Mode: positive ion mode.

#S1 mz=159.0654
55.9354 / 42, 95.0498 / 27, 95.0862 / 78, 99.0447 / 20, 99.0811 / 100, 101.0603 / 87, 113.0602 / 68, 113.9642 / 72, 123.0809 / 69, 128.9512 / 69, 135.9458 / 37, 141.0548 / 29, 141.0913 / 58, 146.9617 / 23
Ion C7H11O4+, likely [M+H]+ of C7H10O4; structure open. Observed at 9.0 min.

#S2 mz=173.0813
67.0552 / 59 C5H7+, 71.0501 / 29 C4H7O+, 81.0707 / 38 C6H9+ (loss of C2H4O4), 85.0656 / 31 C5H9O+ (loss of C3H4O3), 95.0862 / 82 C7H11+ (loss of CH2O4), 109.0654 / 54 C7H9O+ (loss of CH2O2 + H2O), 109.1017 / 100, 111.0445 / 32 C6H7O2+ (loss of C2H6O2), 113.0603 / 63 C6H9O2+ (loss of C2H4O2), 127.0759 / 84 C7H11O2+ (loss of CH2O2), 137.0602 / 30 C8H9O2+ (loss of 2 H2O), 149.9616 / 36, 155.0708 / 55 C8H11O3+ (loss of H2O), 173.0811 / 62 precursor
The ion is C8H13O4+. Observed at 9.0 min.

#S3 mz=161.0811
55.0552 / 38 C4H7+, 83.0499 / 18 C5H7O+ (loss of C2H6O3), 84.9604 / 47, 87.0447 / 27 C4H7O2+ (loss of C3H6O2), 97.0654 / 57 C6H9O+ (loss of CH2O2 + H2O), 101.0603 / 50 C5H9O2+ (loss of C2H4O2), 103.0395 / 16 C4H7O3+ (loss of C3H6O), 105.0703 / 18, 115.0759 / 21 C6H11O2+ (loss of CH2O2), 117.0703 / 16, 125.0601 / 74 C7H9O2+ (loss of 2 H2O), 129.0547 / 15 C6H9O3+ (loss of CH4O), 133.0651 / 100, 143.0709 / 21 C7H11O3+ (loss of H2O)
Ion C7H13O4+, likely [M+H]+ of C7H12O4; structure open. Observed at 9.0 min.

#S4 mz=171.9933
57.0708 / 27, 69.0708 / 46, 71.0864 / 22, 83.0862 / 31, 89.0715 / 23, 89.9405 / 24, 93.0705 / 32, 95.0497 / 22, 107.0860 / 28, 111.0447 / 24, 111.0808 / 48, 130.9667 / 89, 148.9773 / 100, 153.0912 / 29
No confident formula. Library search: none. Observed at 9.1 min.

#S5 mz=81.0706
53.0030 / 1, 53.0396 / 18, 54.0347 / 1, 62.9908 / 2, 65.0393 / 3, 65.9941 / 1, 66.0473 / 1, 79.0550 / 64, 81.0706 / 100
The ion is C6H9+. Observed at 9.1 min.

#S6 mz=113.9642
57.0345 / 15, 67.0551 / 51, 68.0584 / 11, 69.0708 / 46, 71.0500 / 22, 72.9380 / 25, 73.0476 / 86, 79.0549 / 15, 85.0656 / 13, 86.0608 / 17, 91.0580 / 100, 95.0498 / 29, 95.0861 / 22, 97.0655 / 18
No confident formula. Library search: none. Observed at 9.1 min.

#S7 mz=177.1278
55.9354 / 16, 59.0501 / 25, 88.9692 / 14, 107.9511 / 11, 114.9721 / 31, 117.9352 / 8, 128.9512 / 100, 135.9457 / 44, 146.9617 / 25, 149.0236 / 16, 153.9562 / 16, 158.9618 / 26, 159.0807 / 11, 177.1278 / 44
The ion is C12H17O+. This scan alone may not settle the call. Some main peaks are unassigned, so the spectrum may be mixed. Observed at 9.1 min.

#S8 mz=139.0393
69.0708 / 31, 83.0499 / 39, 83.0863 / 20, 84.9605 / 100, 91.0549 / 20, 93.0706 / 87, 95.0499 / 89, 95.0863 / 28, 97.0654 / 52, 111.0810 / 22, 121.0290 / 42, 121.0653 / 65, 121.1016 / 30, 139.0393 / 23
Ion C7H7O3+, likely [M+H]+ of C7H6O3; structure open. Some main peaks are unassigned, so the spectrum may be mixed. Observed at 9.1 min.

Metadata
Source given for the study: C57BL/6
Acquired on: Q-Exactive
Preparation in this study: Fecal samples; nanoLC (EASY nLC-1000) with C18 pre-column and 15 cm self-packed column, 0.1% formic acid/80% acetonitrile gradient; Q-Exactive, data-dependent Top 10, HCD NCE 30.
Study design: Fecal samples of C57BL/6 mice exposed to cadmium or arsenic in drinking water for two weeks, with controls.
Sample metadata: method: nanoLC Q-Exactive positive DDA
Study: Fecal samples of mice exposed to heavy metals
